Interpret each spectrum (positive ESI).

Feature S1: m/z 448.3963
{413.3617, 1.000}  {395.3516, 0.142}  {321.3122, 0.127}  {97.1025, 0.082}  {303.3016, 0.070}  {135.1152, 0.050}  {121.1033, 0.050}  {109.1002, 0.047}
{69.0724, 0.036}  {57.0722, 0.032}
Neutral losses: H2O + NH3 to 413.3617. By mass alone: 97.1025 C7H13+. Formula candidates: C25H54NO5+ (score 0.09, explains 38%). Retention time: 515 s.

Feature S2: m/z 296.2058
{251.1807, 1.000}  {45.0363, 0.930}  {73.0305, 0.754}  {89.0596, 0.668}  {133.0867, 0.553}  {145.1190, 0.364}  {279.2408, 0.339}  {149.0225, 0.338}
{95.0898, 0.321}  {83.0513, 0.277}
By mass alone: 89.0596 C4H9O2+. Retention time: 517 s.

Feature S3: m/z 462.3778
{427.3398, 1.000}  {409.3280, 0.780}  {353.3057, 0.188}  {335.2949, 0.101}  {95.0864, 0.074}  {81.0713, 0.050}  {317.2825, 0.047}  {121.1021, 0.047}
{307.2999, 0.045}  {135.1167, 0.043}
Neutral losses: H2O + NH3 to 427.3398. Likely the lipid MG 22:1;O2 (C25H48O6, [M+NH4]+). Confidence 0.75. Retention time: 510 s.

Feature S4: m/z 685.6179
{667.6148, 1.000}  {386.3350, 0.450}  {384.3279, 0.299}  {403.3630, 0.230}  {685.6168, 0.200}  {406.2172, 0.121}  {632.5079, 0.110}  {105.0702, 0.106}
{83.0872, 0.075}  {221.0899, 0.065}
By mass alone: 105.0702 C8H9+, 83.0872 C6H11+. Retention time: 508 s.

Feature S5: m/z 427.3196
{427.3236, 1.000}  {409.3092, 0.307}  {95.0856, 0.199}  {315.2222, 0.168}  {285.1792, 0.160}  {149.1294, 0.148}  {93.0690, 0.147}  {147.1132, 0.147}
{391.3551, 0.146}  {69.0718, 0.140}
Neutral losses: H2O to 409.3092. Best ion formula, uncertain: C28H43O3+. A better scan would help confirm this. Retention time: 511 s.

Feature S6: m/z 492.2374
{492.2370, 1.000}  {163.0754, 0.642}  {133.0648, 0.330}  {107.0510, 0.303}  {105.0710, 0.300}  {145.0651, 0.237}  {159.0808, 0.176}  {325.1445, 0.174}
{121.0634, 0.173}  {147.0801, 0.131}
Likely formula C29H30O6 ([M+NH4]+, ion C29H34NO6+). Confidence 0.94. Retention time: 517 s.
Ranked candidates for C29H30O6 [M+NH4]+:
- c1ccc(OCC2CO2)c(Cc2cccc(Cc3ccccc3OCC3CO3)c2OCC2CO2)c1 0.09
- CC(c1ccc(OCC2CO2)cc1)(c1ccc(OCC2CO2)cc1)c1ccc(OCC2CO2)cc1 0.06
- c1cc(OCC2CO2)ccc1Cc1ccc(Cc2ccc(OCC3CO3)cc2)c(OCC2CO2)c1 0.04
- not listed 0.81

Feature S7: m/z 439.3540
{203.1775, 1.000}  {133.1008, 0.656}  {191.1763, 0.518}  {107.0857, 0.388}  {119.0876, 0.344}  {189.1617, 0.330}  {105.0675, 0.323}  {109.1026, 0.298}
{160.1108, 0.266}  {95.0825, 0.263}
Composition C30H47O2+; not identified further. A better scan would help confirm this. Much of the strong signal is not assigned to this ion. Retention time: 505 s.

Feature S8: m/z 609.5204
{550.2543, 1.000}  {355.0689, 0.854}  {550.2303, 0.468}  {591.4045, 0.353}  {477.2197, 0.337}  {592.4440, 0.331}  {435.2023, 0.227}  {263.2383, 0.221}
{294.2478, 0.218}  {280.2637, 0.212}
Not annotated. Retention time: 514 s.

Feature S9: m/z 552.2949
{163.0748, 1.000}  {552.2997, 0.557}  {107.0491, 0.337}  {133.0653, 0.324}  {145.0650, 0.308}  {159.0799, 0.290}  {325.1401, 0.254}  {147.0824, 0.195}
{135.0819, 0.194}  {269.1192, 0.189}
Best ion formula, uncertain: C32H42NO7+. Confidence 0.80. Retention time: 517 s.

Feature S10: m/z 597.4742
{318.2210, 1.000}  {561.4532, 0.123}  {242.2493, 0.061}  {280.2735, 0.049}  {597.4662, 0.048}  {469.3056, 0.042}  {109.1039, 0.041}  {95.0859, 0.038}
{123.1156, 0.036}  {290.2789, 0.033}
Neutral losses: 2 H2O to 561.4532. Best ion formula, uncertain: C36H66KN2O2+. Another ion of the same compound would help confirm this. Confidence 0.70. Retention time: 506 s.

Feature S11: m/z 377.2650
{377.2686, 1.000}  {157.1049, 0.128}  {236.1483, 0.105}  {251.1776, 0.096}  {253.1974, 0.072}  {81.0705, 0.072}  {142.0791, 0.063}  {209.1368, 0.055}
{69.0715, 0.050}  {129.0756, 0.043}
Best ion formula, uncertain: C18H37N2O6+. Retention time: 511 s.

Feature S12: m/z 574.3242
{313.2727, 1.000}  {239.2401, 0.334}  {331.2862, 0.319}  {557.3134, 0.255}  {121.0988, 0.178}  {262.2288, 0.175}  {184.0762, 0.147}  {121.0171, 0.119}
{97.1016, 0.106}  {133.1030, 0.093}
Tentatively the lipid SQMG 16:0 (C25H48O11S, [M+NH4]+). A better scan would help confirm this. Confidence 0.59. Retention time: 516 s.

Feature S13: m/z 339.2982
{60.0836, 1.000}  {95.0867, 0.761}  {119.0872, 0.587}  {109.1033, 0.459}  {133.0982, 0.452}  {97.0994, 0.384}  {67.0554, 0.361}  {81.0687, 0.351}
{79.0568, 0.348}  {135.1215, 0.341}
Best ion formula, uncertain: C20H39N2O2+. Another ion of the same compound would help confirm this. Much of the strong signal is not assigned to this ion. Retention time: 508 s.

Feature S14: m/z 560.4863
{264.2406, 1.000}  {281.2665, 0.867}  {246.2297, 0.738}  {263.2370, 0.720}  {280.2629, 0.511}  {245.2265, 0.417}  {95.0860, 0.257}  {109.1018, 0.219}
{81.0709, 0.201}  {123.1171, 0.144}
By mass alone: 109.1018 C8H13+, 95.0860 C7H11+, 81.0709 C6H9+. Retention time: 505 s.

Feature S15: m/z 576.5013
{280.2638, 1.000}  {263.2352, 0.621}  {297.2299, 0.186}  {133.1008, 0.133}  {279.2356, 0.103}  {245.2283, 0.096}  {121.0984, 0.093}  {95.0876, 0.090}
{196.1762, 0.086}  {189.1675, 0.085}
Formula candidates: C36H66NO4+ (score 0.48, explains 57%). Retention time: 501 s.

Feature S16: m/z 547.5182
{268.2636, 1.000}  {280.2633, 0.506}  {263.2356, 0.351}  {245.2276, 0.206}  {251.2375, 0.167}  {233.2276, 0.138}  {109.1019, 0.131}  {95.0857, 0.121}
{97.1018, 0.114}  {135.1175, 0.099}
By mass alone: 135.1175 C10H15+, 109.1019 C8H13+, 97.1018 C7H13+, 95.0857 C7H11+. Formula candidates: C35H67N2O2+ (score 0.34, explains 89%). Retention time: 509 s.

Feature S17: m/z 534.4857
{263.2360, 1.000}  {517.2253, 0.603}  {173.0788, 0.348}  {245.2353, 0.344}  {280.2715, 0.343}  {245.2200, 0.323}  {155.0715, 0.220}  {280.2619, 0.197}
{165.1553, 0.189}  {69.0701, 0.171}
By mass alone: 69.0701 C5H9+. Retention time: 512 s.

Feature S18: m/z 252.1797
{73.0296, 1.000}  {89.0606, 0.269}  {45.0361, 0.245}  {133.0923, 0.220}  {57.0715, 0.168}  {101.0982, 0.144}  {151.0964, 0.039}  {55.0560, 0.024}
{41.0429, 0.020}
[M+NH4]+ of C11H22O5; best candidate, uncertain: 2-[2-(2-butoxyethoxy)ethoxy]ethyl formate, CCCCOCCOCCOCCOC=O. Likely class: Carboxylic acids and derivatives. Confidence 0.51. Retention time: 517 s.
Ranked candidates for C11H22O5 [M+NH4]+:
- 2-[2-(2-butoxyethoxy)ethoxy]ethyl formate, CCCCOCCOCCOCCOC=O 0.51
- not listed 0.49

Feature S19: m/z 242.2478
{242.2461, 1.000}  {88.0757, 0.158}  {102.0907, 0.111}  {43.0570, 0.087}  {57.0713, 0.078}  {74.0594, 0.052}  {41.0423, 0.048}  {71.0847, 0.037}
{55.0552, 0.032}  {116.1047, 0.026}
[M+H]+ of C15H31NO; a weak lead is Pentadecanamide, CCCCCCCCCCCCCCC(N)=O or something close to it. Likely class: Fatty Acyls. Confidence 0.52. Retention time: 502 s.
Ranked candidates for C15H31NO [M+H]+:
- Pentadecanamide, CCCCCCCCCCCCCCC(N)=O 0.29
- not listed 0.71

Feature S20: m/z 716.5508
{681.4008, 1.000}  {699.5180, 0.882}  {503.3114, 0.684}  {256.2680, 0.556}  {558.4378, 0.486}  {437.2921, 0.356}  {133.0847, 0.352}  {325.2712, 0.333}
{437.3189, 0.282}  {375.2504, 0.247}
Best ion formula, uncertain: C36H78NO12+. The call may need more than this one scan. Retention time: 508 s.

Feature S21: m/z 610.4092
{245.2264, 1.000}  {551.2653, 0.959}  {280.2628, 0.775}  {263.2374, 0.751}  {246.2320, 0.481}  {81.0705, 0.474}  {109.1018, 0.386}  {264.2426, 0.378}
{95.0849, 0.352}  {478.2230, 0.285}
By mass alone: 109.1018 C8H13+, 81.0705 C6H9+. Retention time: 505 s.

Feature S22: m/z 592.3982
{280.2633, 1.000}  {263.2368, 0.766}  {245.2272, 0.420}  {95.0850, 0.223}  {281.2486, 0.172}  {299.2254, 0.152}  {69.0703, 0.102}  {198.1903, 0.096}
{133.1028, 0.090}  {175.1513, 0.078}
By mass alone: 69.0703 C5H9+. Retention time: 501 s.

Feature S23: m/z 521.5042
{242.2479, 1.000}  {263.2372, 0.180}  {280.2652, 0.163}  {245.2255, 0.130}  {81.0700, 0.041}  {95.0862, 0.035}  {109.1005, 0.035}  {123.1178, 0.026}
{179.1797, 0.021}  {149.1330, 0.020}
Formula candidates: C33H65N2O2+ (score 0.52, explains 97%). Retention time: 502 s.

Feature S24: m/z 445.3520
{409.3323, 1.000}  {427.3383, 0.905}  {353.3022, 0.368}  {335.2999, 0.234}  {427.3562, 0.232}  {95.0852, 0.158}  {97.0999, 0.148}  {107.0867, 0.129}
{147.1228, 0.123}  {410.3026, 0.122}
Neutral losses: 2 H2O to 409.3323. Best ion formula, uncertain: C25H49O6+. Another ion of the same compound would help confirm this. Retention time: 509 s.

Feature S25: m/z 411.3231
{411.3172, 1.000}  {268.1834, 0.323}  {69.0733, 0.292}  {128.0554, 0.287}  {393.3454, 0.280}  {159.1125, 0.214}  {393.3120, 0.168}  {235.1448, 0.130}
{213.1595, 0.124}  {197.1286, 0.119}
Neutral losses: H2O to 393.3120. Retention time: 515 s.

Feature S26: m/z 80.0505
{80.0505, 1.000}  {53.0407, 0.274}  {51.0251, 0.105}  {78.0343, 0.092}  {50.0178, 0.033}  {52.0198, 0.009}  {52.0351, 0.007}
Neutral losses: HCN to 53.0407. Composition C5H6N+; not identified further. Retention time: 516 s.

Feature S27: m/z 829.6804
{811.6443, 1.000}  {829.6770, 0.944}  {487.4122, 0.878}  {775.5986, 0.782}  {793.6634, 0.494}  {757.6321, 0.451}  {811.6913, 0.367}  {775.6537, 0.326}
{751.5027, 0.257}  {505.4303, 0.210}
Neutral losses: 2 H2O to 793.6634, 3 H2O to 775.6537. Retention time: 502 s.

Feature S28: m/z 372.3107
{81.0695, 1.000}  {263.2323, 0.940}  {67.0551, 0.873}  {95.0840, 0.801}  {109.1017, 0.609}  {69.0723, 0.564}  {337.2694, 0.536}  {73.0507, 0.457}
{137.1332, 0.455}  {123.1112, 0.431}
Composition C21H42NO4+; not identified further. A better scan would help confirm this. Retention time: 510 s.

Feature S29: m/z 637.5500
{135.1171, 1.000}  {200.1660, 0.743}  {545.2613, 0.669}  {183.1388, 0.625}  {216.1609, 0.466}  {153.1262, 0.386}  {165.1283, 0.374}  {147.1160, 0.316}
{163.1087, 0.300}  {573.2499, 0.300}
Best ion formula, uncertain: C38H73N2O5+. A better scan would help confirm this. Confidence 0.72. Retention time: 512 s.

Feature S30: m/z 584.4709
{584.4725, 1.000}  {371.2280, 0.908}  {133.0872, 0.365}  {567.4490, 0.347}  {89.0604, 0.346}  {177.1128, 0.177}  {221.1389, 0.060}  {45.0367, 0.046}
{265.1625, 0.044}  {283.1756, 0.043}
Neutral losses: NH3 to 567.4490. [M+NH4]+ of C30H62O9; a weak lead is CCCCCCCCCCCCCCOCCOCCOCCOCCOCCOCCOCCOCCO or something close to it. Confidence 0.50. Retention time: 514 s.
Ranked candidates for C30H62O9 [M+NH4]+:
- CCCCCCCCCCCCCCOCCOCCOCCOCCOCCOCCOCCOCCO 0.43
- CCCCCCCCCCCCC(C)OCCOCCOCCOCCOCCOCCOCCOCCO (in silico) 0.05
- not listed 0.52

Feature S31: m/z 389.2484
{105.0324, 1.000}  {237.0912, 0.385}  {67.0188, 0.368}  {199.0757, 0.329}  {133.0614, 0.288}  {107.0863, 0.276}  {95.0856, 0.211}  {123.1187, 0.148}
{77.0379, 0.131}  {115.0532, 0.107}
By mass alone: 123.1187 C9H15+, 107.0863 C8H11+. Formula candidates: C19H37N2O4S+ (score 0.09, explains 89%). Retention time: 515 s.

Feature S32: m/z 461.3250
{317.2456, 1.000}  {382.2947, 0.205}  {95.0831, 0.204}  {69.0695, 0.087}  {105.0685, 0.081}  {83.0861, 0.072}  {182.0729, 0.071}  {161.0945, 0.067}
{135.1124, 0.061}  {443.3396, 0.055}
By mass alone: 135.1124 C5H15N2O2+, 83.0861 C6H11+, 69.0695 C5H9+. Retention time: 512 s.

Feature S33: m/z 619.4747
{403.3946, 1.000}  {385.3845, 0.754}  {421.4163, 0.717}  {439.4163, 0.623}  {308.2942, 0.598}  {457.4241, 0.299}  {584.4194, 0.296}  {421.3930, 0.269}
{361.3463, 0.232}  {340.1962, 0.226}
Neutral losses: C6H10O5 to 457.4241. Composition C34H67O9+; not identified further. A better scan would help confirm this. Much of the strong signal is not assigned to this ion. Retention time: 512 s.

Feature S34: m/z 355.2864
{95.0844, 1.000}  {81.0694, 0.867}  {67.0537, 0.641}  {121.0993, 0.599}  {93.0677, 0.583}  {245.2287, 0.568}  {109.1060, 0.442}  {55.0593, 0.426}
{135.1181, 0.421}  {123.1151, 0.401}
By mass alone: 135.1181 C10H15+. Retention time: 504 s.

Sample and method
Source given for the study: unidentified soil organisms
Instrument: TripleTOF 5600
Method: positive mode, TripleTOF 5600
Material: soil
Study: Nitrogen deposition soil samples
Tags: untargeted soil metabolomics
